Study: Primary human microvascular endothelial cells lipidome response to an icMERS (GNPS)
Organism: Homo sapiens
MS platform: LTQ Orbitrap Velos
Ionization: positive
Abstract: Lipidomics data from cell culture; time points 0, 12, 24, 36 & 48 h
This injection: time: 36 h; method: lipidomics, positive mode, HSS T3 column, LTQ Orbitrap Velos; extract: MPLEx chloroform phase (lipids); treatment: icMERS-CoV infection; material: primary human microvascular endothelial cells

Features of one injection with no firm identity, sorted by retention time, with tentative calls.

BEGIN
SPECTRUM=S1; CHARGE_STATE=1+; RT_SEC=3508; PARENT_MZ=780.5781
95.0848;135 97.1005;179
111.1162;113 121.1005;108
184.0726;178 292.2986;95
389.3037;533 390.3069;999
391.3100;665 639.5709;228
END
Fragments with one fitting formula: 121.1005 C9H13+, 111.1162 C8H15+, 97.1005 C7H13+, 95.0848 C7H11+.

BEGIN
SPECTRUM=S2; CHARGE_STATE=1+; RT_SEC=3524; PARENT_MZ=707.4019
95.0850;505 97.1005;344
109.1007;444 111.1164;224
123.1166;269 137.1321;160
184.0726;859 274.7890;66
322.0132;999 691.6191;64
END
Fragments with one fitting formula: 137.1321 C10H17+, 123.1166 C9H15+, 111.1164 C8H15+, 109.1007 C8H13+, 97.1005 C7H13+, 95.0850 C7H11+.

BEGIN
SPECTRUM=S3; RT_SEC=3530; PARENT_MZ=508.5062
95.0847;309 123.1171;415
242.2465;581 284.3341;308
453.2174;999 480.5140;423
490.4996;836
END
Tentative composition C33H66NO2+.

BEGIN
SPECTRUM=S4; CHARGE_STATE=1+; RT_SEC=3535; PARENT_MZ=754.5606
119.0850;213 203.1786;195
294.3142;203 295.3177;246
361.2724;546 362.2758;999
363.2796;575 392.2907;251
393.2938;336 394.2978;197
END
Fragments with one fitting formula: 119.0850 C9H11+.

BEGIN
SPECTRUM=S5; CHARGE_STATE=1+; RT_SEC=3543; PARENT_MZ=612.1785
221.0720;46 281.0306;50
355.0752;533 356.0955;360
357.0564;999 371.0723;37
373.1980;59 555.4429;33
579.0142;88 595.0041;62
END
Reads as siloxane background ion. This scan alone may not settle the call.

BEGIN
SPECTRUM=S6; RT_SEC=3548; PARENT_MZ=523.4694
95.0849;116(C7H11+) 97.1006;43(C7H13+)
109.1007;97(C8H13+) 111.1163;32(C8H15+)
123.1164;65(C9H15+) 137.1320;38(C10H17+)
151.1475;14(C11H19+) 211.2051;105(C14H27O+)
239.2361;77(C16H31O+) 523.4702;999(C33H63O4+ precursor)
END
Tentative composition C33H63O4+.

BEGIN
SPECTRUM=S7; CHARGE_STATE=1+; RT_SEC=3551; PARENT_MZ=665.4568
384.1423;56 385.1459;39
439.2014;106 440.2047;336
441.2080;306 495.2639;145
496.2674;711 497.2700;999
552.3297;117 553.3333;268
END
Ion formula C42H64O4P+; adduct and structure open. What was isolated is the M+2 isotope of that ion.

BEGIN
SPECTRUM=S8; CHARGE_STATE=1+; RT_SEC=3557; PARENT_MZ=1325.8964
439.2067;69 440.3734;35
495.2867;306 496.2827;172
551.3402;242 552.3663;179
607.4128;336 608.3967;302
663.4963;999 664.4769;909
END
Ion formula C84H127O8P2+; adduct and structure open. This ion alone may not settle the call. Much of the strong signal is not assigned to this ion.

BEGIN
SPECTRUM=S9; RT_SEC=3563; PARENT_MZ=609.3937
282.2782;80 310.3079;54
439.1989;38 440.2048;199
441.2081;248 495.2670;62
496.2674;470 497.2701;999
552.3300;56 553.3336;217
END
Tentative composition C38H56O4P+. What was isolated is the M+2 isotope of that ion.

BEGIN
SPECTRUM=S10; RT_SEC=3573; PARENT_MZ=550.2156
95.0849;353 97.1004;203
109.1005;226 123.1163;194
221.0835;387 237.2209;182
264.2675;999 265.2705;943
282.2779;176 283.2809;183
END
Reads as siloxane background ion. This scan alone may not settle the call.

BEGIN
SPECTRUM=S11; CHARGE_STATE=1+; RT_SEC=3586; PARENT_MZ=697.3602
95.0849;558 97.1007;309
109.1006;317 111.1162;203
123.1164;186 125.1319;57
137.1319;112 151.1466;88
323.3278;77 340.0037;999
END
Fragments with one fitting formula: 151.1466 C11H19+, 137.1319 C10H17+, 125.1319 C9H17+, 123.1164 C9H15+, 111.1162 C8H15+, 109.1006 C8H13+, 97.1007 C7H13+, 95.0849 C7H11+.

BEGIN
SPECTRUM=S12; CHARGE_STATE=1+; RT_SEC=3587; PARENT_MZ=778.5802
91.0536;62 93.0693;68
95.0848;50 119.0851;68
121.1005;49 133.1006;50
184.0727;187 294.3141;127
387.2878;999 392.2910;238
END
Fragments with one fitting formula: 119.0851 C9H11+, 93.0693 C7H9+, 91.0536 C7H7+.

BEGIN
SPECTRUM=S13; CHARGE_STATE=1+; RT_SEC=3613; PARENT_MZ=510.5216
123.1162;704(C9H15+) 155.1176;442
202.1071;299 311.2921;354(C20H39O2+)
326.2666;411 340.3203;388(C21H42NO2+)
368.3503;999(C23H46NO2+) 371.2160;742
397.4206;242 492.5095;897(C33H66NO+ (H2O lost))
END
Ion formula C33H68NO2+; adduct and structure open. This scan alone may not settle the call.

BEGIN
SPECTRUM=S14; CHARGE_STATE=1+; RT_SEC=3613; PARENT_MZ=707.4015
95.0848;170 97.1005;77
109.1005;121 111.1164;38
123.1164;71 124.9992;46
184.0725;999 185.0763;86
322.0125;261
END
Fragments with one fitting formula: 123.1164 C9H15+, 109.1005 C8H13+, 97.1005 C7H13+, 95.0848 C7H11+.

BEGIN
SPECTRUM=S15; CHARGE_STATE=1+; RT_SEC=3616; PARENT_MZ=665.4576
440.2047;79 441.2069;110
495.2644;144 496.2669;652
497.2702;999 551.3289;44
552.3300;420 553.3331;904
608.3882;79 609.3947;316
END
Tentative composition C42H64O4P+. What was isolated is the M+2 isotope of that ion.

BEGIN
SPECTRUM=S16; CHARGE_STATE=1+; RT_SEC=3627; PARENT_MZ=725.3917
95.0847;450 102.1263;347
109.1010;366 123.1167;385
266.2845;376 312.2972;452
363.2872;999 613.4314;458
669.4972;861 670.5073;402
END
Fragments with one fitting formula: 123.1167 C9H15+, 109.1010 C8H13+, 95.0847 C7H11+.

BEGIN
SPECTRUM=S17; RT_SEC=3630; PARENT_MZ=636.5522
184.0718;163(C9H12O4+•) 267.2664;476(C18H35O+)
281.2461;335(C18H33O2+) 296.3285;249(C20H42N+)
323.3287;365(C22H43O+) 337.2733;390(C21H37O3+)
339.2867;379(C21H39O3+) 580.3630;314
601.5108;215 618.6163;999
END
Tentative composition C39H74NO5+. Class: Glycerolipids.

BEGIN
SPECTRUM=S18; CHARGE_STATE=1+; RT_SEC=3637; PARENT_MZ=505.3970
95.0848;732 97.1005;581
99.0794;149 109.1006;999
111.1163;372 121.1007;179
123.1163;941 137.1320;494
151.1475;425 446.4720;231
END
Fragments with one fitting formula: 151.1475 C11H19+, 137.1320 C10H17+, 123.1163 C9H15+, 121.1007 C9H13+, 111.1163 C8H15+, 109.1006 C8H13+, 97.1005 C7H13+, 95.0848 C7H11+.

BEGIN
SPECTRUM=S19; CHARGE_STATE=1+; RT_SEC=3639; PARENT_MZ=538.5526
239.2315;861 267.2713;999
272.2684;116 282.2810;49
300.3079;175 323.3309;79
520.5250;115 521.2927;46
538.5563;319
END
Tentative composition C35H72NO2+. The call may need more than this one scan. Much of the strong signal is not assigned to this ion.

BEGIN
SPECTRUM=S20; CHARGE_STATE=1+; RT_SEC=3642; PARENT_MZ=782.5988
389.3368;91 390.3253;247
391.3467;246 392.3288;431
393.3139;469(C28H41O+) 394.2709;221
641.6177;999(C44H81O2+) 723.5151;46
763.6879;37 764.6358;172
END
Tentative composition C45H85NO7P+. This scan alone may not settle the call.

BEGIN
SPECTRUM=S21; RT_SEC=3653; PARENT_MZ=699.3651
95.0848;964(C7H11+) 97.1004;437(C7H13+)
109.1005;999(C8H13+) 123.1162;712(C9H15+)
137.1324;388(C10H17+) 341.9986;774
425.3222;426 426.3275;501
454.3596;384 524.4725;426
END
Tentative composition C37H56NaO11+.

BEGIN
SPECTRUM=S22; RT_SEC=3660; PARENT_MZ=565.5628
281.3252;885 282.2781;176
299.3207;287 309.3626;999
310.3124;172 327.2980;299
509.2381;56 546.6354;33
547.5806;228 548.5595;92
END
Ion formula C36H73N2O2+; adduct and structure open. This scan alone may not settle the call. Much of the strong signal is not assigned to this ion.

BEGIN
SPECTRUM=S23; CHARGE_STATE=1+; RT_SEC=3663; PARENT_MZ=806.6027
364.2480;34 389.2688;336(C24H37O4+)
390.2809;125 416.3279;47
418.2718;999 418.8821;40
420.3032;35 421.2894;49(C32H37+)
665.6400;77 788.5842;196
END
Tentative composition C47H85NO7P+. This scan alone may not settle the call.

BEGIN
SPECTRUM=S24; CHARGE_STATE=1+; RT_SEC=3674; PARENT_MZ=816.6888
184.0629;999 185.0571;380(C5H14O5P+)
186.0294;242 631.5912;78
798.7142;355
END
Tentatively the lipid SM 41:2;O2 (C46H91N2O6P, [M+NH4]+). This scan alone may not settle the call.

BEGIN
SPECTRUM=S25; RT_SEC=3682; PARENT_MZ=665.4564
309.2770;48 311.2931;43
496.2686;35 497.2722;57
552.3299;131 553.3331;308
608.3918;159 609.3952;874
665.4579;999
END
Tentative composition C42H64O4P+. What was isolated is the M+2 isotope of that ion.

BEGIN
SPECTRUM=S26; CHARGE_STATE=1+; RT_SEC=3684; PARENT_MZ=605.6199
95.0848;596(C7H11+) 97.1005;854(C7H13+)
109.1006;999(C8H13+) 111.1162;835(C8H15+)
123.1163;723(C9H15+) 125.1319;402(C9H17+)
127.1111;154(C8H15O+) 137.1319;486(C10H17+)
151.1474;604(C11H19+) 165.1630;211(C12H21+)
END
Ion C41H81O2+, likely [M+H]+ of C41H80O2; structure open.

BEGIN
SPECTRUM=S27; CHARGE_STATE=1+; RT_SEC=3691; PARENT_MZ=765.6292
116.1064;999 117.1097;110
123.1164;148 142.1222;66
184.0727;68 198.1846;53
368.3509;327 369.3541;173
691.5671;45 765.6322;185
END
Fragments with one fitting formula: 142.1222 C8H16NO+, 123.1164 C9H15+.

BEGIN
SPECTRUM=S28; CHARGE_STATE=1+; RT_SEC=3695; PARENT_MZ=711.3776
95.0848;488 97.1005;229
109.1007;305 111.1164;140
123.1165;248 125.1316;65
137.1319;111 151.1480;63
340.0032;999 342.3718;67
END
Fragments with one fitting formula: 151.1480 C11H19+, 137.1319 C10H17+, 125.1316 C9H17+, 123.1165 C9H15+, 111.1164 C8H15+, 109.1007 C8H13+, 97.1005 C7H13+, 95.0848 C7H11+.

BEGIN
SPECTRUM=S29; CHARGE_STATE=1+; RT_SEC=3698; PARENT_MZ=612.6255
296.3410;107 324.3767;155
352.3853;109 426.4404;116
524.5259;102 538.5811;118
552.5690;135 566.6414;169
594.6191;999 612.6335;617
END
Formula candidates: C39H82NO3+ 0.16.

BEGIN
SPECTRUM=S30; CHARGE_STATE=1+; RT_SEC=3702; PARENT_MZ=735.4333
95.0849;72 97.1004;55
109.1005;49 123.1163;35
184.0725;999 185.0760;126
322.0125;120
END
Fragments with one fitting formula: 97.1004 C7H13+, 95.0849 C7H11+.

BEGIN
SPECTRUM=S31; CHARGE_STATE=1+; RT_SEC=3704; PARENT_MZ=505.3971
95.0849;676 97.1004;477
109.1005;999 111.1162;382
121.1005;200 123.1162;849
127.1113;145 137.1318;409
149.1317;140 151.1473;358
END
Formula candidates: C30H53N2O4+ 0.86. If right, neutral C30H52N2O4, [M+H]+. Under C30H53N2O4+: peaks explained: 151.1473 C11H19+, 149.1317 C11H17+, 137.1318 C10H17+, 127.1113 C8H15O+, 123.1162 C9H15+, 121.1005 C9H13+, 111.1162 C8H15+, 109.1005 C8H13+, 97.1004 C7H13+, 95.0849 C7H11+.

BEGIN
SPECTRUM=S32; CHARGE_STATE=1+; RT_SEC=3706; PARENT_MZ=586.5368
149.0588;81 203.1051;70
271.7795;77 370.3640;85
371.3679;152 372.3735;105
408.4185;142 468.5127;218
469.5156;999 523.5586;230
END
Tentative composition C35H72NO5+. This scan alone may not settle the call.

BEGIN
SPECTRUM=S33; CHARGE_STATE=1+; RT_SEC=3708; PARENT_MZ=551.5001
95.0849;317(C7H11+) 97.1005;107(C7H13+)
109.1007;233(C8H13+) 111.1163;45(C8H15+)
123.1164;151(C9H15+) 137.1320;75(C10H17+)
239.2361;218(C16H31O+) 439.2014;55
495.2639;130 551.5014;999(C35H67O4+ precursor)
END
Ion formula C35H67O4+; adduct and structure open. Class: Glycerolipids.

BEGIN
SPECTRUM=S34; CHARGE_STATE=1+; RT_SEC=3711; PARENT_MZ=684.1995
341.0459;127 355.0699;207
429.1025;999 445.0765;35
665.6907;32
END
Reads as siloxane background ion. This scan alone may not settle the call.
